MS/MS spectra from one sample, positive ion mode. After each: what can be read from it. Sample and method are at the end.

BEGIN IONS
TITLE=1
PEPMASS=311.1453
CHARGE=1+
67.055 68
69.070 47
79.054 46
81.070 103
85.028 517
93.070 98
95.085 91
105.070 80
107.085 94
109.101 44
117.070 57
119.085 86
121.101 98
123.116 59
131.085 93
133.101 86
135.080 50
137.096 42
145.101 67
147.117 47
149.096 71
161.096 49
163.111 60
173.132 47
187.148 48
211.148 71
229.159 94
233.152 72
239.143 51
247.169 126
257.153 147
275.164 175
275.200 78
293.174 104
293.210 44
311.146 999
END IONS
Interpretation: Tentative composition C14H24NaO6+. The call may need more than this one scan. (p = 0.51). RT 265 s.
Assigned peaks: 311.146 = C14H24NaO6+ (precursor); 173.132 = C13H17+; 163.111 = C11H15O+; 161.096 = C11H13O+; 149.096 = C10H13O+; 147.117 = C11H15+; 145.101 = C11H13+; 137.096 = C9H13O+; 135.080 = C9H11O+; 133.101 = C10H13+; 131.085 = C10H11+; 123.116 = C9H15+; 121.101 = C9H13+; 119.085 = C9H11+; 117.070 = C9H9+; 109.101 = C8H13+; 107.085 = C8H11+; 105.070 = C8H9+; 95.085 = C7H11+; 93.070 = C7H9+; 85.028 = C4H5O2+; 81.070 = C6H9+; 79.054 = C6H7+; 69.070 = C5H9+; 67.055 = C5H7+
Candidates for C14H24O6 [M+Na]+, with the chance of each: 3,10-dihydroxy-4,9-dimethyldodec-6-enedioic acid, CC(CC=CCC(C)C(O)CC(=O)O)C(O)CC(=O)O, p=12%; something else, p=88%

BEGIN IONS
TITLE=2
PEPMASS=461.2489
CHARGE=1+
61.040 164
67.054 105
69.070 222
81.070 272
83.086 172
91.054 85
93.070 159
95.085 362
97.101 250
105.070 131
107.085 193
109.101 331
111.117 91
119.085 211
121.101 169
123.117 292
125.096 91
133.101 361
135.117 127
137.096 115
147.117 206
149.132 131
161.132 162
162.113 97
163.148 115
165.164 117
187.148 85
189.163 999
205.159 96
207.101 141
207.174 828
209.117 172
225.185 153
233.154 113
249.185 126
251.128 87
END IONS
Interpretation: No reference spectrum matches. Candidate ion formulas, none certain: C21H37N2O9+ 0.47. Fragments with one fitting formula: 165.164 C12H21+, 163.148 C12H19+, 162.113 C7H16NO3+, 161.132 C12H17+, 149.132 C11H17+, 147.117 C11H15+, 137.096 C9H13O+, 135.117 C10H15+, 133.101 C10H13+, 125.096 C8H13O+, 123.117 C9H15+, 121.101 C9H13+, 119.085 C9H11+, 111.117 C8H15+, 109.101 C8H13+, 107.085 C8H11+, 105.070 C8H9+, 97.101 C7H13+, 95.085 C7H11+, 93.070 C7H9+, 91.054 C7H7+, 83.086 C6H11+, 81.070 C6H9+, 69.070 C5H9+, 67.054 C5H7+. RT 265 s.

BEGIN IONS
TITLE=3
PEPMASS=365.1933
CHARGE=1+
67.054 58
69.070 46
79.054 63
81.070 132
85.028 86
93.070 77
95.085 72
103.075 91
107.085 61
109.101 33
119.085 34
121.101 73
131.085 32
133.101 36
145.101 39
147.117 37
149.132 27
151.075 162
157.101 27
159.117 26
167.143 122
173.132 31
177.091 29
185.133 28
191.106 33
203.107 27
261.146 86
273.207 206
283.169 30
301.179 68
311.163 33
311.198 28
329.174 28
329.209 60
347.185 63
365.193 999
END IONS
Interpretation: Ion C18H30NaO6+, likely [M+Na]+ of C18H30O6; structure open. (p = 0.86). RT 270 s.
Assigned peaks: 365.193 = C18H30NaO6+ (precursor); 273.207 = C15H29O4+ loss of C3HNaO2; 261.146 = C14H22NaO3+; 191.106 = C12H15O2+; 185.133 = C14H17+; 177.091 = C11H13O2+; 173.132 = C13H17+; 167.143 = C11H19O+; 159.117 = C12H15+; 157.101 = C12H13+; 151.075 = C9H11O2+; 149.132 = C11H17+; 147.117 = C11H15+; 145.101 = C11H13+; 133.101 = C10H13+; 131.085 = C10H11+; 121.101 = C9H13+; 119.085 = C9H11+; 109.101 = C8H13+; 107.085 = C8H11+; 103.075 = C5H11O2+; 95.085 = C7H11+; 93.070 = C7H9+; 85.028 = C4H5O2+; 81.070 = C6H9+; 79.054 = C6H7+; 69.070 = C5H9+; 67.054 = C5H7+

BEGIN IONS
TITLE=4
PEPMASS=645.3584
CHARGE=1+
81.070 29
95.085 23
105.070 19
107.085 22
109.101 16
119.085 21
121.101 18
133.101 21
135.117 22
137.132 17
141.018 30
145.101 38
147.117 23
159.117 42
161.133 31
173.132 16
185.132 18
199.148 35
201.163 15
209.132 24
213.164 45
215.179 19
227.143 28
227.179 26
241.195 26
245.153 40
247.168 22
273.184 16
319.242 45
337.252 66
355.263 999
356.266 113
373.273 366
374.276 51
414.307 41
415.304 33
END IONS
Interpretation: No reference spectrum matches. Candidate ion formulas, none certain: C31H53N2O12+ 0.12. RT 271 s.

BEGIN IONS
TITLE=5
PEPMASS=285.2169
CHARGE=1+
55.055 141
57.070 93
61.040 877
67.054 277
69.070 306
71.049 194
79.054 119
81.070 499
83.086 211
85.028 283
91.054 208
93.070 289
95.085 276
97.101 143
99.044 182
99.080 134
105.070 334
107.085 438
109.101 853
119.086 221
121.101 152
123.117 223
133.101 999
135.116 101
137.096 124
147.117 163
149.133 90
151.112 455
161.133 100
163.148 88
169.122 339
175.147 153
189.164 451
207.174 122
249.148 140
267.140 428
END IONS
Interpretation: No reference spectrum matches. Candidate ion formulas, none certain: C15H29N2O3+ 0.68. If right, neutral C15H28N2O3, [M+H]+. If C15H29N2O3+: main product ions: 207.174 C14H23O+, 189.164 C14H21+, 169.122 C10H17O2+, 163.148 C12H19+, 161.133 C12H17+, 151.112 C10H15O+, 149.133 C11H17+, 147.117 C11H15+, 137.096 C9H13O+, 135.116 C10H15+, 133.101 C10H13+, 123.117 C9H15+, 121.101 C9H13+, 119.086 C9H11+, 109.101 C8H13+, 107.085 C8H11+, 105.070 C8H9+, 99.080 C6H11O+, 99.044 C5H7O2+, 97.101 C7H13+, 95.085 C7H11+, 93.070 C7H9+, 91.054 C7H7+, 85.028 C4H5O2+, 83.086 C6H11+, 81.070 C6H9+, 79.054 C6H7+, 71.049 C4H7O+, 69.070 C5H9+, 67.054 C5H7+, 57.070 C4H9+, 55.055 C4H7+. RT 272 s.

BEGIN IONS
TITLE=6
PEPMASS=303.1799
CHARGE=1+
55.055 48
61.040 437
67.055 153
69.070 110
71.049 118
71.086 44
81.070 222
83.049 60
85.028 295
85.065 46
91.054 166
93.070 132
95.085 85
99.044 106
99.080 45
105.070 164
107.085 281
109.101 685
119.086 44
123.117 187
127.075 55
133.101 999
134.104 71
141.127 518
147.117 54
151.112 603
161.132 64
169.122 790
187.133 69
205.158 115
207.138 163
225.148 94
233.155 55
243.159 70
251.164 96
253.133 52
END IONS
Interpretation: Ion C15H27O6+, likely [M+H]+ of C15H26O6; structure open. (p = 0.79). RT 275 s.
Assigned peaks: 243.159 = C13H23O4+ loss of C2H4O2; 225.148 = C13H21O3+ loss of C2H6O3; 207.138 = C13H19O2+ loss of C2H8O4; 205.158 = C14H21O+ loss of CH6O5; 187.133 = C10H19O3+; 169.122 = C10H17O2+; 161.132 = C12H17+; 151.112 = C10H15O+; 147.117 = C11H15+; 141.127 = C9H17O+; 133.101 = C10H13+; 127.075 = C7H11O2+; 123.117 = C9H15+; 119.086 = C9H11+; 109.101 = C8H13+; 107.085 = C8H11+; 105.070 = C8H9+; 99.080 = C6H11O+; 99.044 = C5H7O2+; 95.085 = C7H11+; 93.070 = C7H9+; 91.054 = C7H7+; 85.065 = C5H9O+; 85.028 = C4H5O2+; 83.049 = C5H7O+; 81.070 = C6H9+; 71.086 = C5H11+; 71.049 = C4H7O+; 69.070 = C5H9+; 67.055 = C5H7+; 55.055 = C4H7+

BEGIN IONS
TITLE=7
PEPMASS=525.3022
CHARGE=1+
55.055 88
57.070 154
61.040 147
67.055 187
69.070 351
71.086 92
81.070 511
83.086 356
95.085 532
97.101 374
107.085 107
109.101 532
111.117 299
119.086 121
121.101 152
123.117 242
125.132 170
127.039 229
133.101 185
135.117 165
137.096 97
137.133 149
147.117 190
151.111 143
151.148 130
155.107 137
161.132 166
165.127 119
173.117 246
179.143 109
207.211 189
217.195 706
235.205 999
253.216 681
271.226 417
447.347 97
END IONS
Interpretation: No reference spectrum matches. Candidate ion formulas, none certain: C32H45O4S+ 0.75; C26H46NaO9+ 0.11. If C32H45O4S+: main product ions: 271.226 C16H31O3+, 253.216 C16H29O2+, 235.205 C16H27O+, 217.195 C16H25+, 207.211 C15H27+, 179.143 C12H19O+, 173.117 C9H17O3+, 165.127 C11H17O+, 161.132 C12H17+, 155.107 C9H15O2+, 151.148 C11H19+, 151.111 C10H15O+, 147.117 C11H15+, 137.133 C10H17+, 137.096 C9H13O+, 135.117 C10H15+, 133.101 C10H13+, 127.039 C6H7O3+, 125.132 C9H17+, 123.117 C9H15+, 121.101 C9H13+, 119.086 C9H11+, 111.117 C8H15+, 109.101 C8H13+, 107.085 C8H11+, 97.101 C7H13+, 95.085 C7H11+, 83.086 C6H11+, 81.070 C6H9+, 71.086 C5H11+, 69.070 C5H9+, 67.055 C5H7+, 57.070 C4H9+, 55.055 C4H7+. RT 281 s.

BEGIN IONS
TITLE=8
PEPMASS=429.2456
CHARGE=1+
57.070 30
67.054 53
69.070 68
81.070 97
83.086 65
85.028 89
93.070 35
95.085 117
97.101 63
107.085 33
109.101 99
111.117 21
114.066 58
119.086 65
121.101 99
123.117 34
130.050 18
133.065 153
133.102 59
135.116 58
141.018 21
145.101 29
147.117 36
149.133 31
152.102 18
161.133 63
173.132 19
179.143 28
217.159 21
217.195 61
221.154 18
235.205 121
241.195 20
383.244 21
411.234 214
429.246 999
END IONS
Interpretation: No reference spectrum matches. Candidate ion formulas, none certain: C18H33N6O6+ 0.58; C26H37O3S+ 0.33; C17H37N2O10+ 0.09. If right, neutral C18H32N6O6, [M+H]+. If C18H33N6O6+: fragments: 411.234 C18H31N6O5+, 221.154 C14H21O2+, 179.143 C12H19O+, 173.132 C13H17+, 161.133 C12H17+, 149.133 C11H17+, 147.117 C11H15+, 145.101 C11H13+, 141.018 C6H5O4+, 135.116 C10H15+, 133.102 C10H13+, 133.065 C9H9O+, 130.050 C5H8NO3+, 123.117 C9H15+, 121.101 C9H13+, 119.086 C9H11+, 114.066 C4H8N3O+, 111.117 C8H15+, 109.101 C8H13+, 107.085 C8H11+, 97.101 C7H13+, 95.085 C7H11+, 93.070 C7H9+, 85.028 C4H5O2+, 83.086 C6H11+, 81.070 C6H9+, 69.070 C5H9+, 67.054 C5H7+, 57.070 C4H9+. Mass differences fit H2O to 411.234. RT 290 s.

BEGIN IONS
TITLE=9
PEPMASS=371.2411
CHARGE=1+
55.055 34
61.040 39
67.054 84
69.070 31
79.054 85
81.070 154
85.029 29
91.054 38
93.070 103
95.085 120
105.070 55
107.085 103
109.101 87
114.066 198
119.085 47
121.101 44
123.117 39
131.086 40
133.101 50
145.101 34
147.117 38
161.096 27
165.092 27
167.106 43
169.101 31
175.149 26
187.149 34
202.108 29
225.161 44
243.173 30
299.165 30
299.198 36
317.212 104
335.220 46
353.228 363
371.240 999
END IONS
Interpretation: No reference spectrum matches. No formula scored well. Mass differences fit 2 H2O to 335.220. Fragments with one fitting formula: 169.101 C13H13+, 147.117 C11H15+, 145.101 C11H13+, 133.101 C10H13+, 131.086 C10H11+, 123.117 C9H15+, 121.101 C9H13+, 119.085 C9H11+, 114.066 C4H8N3O+, 109.101 C8H13+, 107.085 C8H11+, 105.070 C8H9+, 95.085 C7H11+, 93.070 C7H9+, 91.054 C7H7+, 85.029 C4H5O2+, 81.070 C6H9+, 79.054 C6H7+, 69.070 C5H9+, 67.054 C5H7+, 55.055 C4H7+. RT 291 s.

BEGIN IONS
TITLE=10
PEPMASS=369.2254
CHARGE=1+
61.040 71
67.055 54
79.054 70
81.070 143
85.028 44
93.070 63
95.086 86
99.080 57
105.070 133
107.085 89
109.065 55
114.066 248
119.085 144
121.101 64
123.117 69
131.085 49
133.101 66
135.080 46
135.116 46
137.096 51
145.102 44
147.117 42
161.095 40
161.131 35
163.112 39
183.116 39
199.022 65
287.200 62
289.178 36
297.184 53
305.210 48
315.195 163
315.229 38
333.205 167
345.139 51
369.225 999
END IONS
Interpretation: Tentative composition C20H33O6+. A better scan would help confirm this. (p = 0.76). RT 292 s.
Assigned peaks: 369.225 = C20H33O6+ (precursor); 333.205 = C20H29O4+ loss of 2 H2O; 315.195 = C20H27O3+ loss of 3 H2O; 305.210 = C19H29O3+ loss of CH2O2 + H2O; 297.184 = C20H25O2+ loss of H8O4; 289.178 = C18H25O3+ loss of C2H8O3; 287.200 = C19H27O2+ loss of CH6O4; 183.116 = C14H15+; 163.112 = C11H15O+; 161.095 = C11H13O+; 147.117 = C11H15+; 145.102 = C11H13+; 137.096 = C9H13O+; 135.116 = C10H15+; 135.080 = C9H11O+; 133.101 = C10H13+; 131.085 = C10H11+; 123.117 = C9H15+; 121.101 = C9H13+; 119.085 = C9H11+; 109.065 = C7H9O+; 107.085 = C8H11+; 105.070 = C8H9+; 99.080 = C6H11O+; 95.086 = C7H11+; 93.070 = C7H9+; 85.028 = C4H5O2+; 81.070 = C6H9+; 79.054 = C6H7+; 67.055 = C5H7+

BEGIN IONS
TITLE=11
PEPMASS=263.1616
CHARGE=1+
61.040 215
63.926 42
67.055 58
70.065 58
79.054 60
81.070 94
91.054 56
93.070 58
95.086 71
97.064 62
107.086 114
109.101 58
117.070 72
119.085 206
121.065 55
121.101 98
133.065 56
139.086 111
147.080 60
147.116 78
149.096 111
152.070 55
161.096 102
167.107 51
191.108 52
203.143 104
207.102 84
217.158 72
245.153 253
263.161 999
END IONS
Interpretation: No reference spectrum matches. No formula scored well. Fragments with one fitting formula: 167.107 C10H15O2+, 147.116 C11H15+, 121.101 C9H13+, 109.101 C8H13+, 107.086 C8H11+, 95.086 C7H11+, 93.070 C7H9+, 81.070 C6H9+, 79.054 C6H7+, 70.065 C4H8N+, 67.055 C5H7+. Commonly read as 70.065 (proline immonium), though other structures fit. RT 294 s.

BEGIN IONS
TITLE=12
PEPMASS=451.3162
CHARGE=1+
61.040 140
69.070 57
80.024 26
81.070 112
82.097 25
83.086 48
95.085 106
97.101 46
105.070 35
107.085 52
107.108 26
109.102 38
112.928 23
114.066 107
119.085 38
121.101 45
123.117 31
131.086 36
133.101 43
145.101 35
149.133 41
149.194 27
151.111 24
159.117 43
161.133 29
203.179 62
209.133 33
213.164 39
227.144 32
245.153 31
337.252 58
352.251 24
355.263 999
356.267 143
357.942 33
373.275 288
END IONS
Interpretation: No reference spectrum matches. Candidate ion formulas, none certain: C25H43N2O5+ 0.76. If C25H43N2O5+: assigned ions: 373.275 C24H37O3+, 355.263 C24H35O2+, 337.252 C24H33O+, 203.179 C15H23+, 159.117 C12H15+, 149.133 C11H17+, 133.101 C10H13+, 121.101 C9H13+, 107.085 C8H11+, 97.101 C7H13+, 95.085 C7H11+, 83.086 C6H11+, 81.070 C6H9+, 69.070 C5H9+. RT 297 s.

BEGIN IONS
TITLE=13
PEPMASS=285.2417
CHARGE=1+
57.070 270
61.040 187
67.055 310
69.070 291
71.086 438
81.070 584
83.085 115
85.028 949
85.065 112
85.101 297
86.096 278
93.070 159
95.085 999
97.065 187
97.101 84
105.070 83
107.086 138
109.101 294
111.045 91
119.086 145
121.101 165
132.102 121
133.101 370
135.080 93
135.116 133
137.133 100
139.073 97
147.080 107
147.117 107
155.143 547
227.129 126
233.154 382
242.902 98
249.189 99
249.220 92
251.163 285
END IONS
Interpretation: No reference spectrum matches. No formula scored well. Fragments with one fitting formula: 155.143 C10H19O+, 137.133 C10H17+, 109.101 C8H13+, 97.101 C7H13+, 97.065 C6H9O+, 95.085 C7H11+, 85.101 C6H13+, 85.065 C5H9O+, 85.028 C4H5O2+, 83.085 C6H11+, 81.070 C6H9+, 71.086 C5H11+, 69.070 C5H9+, 67.055 C5H7+, 57.070 C4H9+. RT 300 s.

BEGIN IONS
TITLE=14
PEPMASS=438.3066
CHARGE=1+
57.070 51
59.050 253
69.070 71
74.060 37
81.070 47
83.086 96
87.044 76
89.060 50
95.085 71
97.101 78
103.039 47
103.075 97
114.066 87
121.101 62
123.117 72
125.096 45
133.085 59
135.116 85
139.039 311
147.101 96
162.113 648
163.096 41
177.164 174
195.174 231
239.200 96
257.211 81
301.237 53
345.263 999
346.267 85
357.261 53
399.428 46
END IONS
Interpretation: Tentative composition C21H44NO8+. The call may need more than this one scan. (p = 0.52). RT 307 s.
Assigned peaks: 345.263 = C19H37O5+ loss of C2H7NO3; 301.237 = C17H33O4+; 257.211 = C15H29O3+; 239.200 = C15H27O2+; 195.174 = C13H23O+; 177.164 = C13H21+; 163.096 = C7H15O4+; 162.113 = C7H16NO3+; 147.101 = C7H15O3+; 139.039 = C7H7O3+; 135.116 = C10H15+; 133.085 = C6H13O3+; 125.096 = C8H13O+; 123.117 = C9H15+; 121.101 = C9H13+; 103.075 = C5H11O2+; 103.039 = C4H7O3+; 97.101 = C7H13+; 95.085 = C7H11+; 89.060 = C4H9O2+; 87.044 = C4H7O2+; 83.086 = C6H11+; 81.070 = C6H9+; 69.070 = C5H9+; 59.050 = C3H7O+; 57.070 = C4H9+

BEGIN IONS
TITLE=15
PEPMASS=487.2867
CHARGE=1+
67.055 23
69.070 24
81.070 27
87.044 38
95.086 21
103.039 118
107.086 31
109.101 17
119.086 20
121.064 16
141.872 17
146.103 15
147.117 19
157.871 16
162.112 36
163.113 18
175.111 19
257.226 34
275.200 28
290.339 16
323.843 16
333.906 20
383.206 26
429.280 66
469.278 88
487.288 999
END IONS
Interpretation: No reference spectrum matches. No formula scored well. Fragments with one fitting formula: 147.117 C11H15+, 119.086 C9H11+, 109.101 C8H13+, 107.086 C8H11+, 103.039 C4H7O3+, 95.086 C7H11+, 87.044 C4H7O2+, 81.070 C6H9+, 69.070 C5H9+, 67.055 C5H7+. RT 307 s.

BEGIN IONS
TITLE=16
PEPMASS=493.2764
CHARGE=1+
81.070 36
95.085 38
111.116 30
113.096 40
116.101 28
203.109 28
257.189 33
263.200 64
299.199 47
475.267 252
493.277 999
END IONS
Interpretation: Tentative composition C25H42NaO8+. (p = 0.58). RT 308 s.
Assigned peaks: 493.277 = C25H42NaO8+ (precursor); 475.267 = C25H40NaO7+ loss of H2O; 299.199 = C18H28NaO2+; 263.200 = C17H27O2+; 257.189 = C18H25O+; 113.096 = C7H13O+; 111.116 = C8H15+; 95.085 = C7H11+; 81.070 = C6H9+

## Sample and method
Organism or sample type: Homo sapiens
MS platform: Q Exactive
Method: C18 RP-UHPLC, positive mode, Q Exactive
Clinical group: no diabetes, overweight
Material: urine
Title: IIN - Seed Urine Data
